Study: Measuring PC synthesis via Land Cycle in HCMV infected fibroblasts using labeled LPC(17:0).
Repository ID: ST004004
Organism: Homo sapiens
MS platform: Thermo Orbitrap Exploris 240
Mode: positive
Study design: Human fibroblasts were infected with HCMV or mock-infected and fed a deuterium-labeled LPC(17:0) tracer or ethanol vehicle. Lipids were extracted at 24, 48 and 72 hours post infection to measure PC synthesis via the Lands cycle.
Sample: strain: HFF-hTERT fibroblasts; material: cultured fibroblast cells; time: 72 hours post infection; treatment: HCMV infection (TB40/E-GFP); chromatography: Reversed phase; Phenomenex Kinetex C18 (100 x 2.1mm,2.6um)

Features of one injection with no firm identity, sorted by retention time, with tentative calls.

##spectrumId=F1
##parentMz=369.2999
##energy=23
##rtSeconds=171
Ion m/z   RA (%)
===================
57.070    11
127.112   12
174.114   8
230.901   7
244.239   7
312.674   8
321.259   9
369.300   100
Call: Best ion formula, uncertain: C22H41O4+.

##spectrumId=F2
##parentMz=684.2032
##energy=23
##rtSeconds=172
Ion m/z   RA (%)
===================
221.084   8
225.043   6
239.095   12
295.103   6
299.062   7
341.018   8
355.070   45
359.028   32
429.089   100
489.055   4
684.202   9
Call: Likely siloxane background ion. (p = 0.95)

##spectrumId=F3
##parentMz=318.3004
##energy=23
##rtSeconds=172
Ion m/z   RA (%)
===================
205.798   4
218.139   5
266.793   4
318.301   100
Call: Best ion formula, uncertain: C18H40NO3+.

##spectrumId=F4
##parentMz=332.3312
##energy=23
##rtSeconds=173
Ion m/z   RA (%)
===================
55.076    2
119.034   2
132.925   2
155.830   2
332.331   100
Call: Best ion formula, uncertain: C23H42N+.

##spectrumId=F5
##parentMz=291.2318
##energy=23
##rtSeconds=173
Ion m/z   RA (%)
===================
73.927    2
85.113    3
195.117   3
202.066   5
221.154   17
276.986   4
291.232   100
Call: Best ion formula, uncertain: C19H31O2+. (p = 0.51).
Peak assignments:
221.154 = C14H21O2+ (C5H10 lost)
291.232 = C19H31O2+ (precursor)

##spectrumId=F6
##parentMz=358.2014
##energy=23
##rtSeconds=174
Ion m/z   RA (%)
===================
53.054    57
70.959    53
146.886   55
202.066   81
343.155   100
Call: Best ion formula, uncertain: C21H28NO4+. A better scan would help confirm this. Much of the strong signal is not assigned to this ion.

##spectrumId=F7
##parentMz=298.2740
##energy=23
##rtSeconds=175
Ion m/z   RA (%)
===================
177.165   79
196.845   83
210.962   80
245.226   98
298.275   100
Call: The ion is C18H36NO2+. Much of the strong signal is not assigned to this ion.

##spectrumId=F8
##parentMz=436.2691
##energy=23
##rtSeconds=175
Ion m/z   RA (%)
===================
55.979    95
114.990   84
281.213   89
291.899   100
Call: Best ion formula, uncertain: C24H38NO6+. This ion alone may not settle the call.
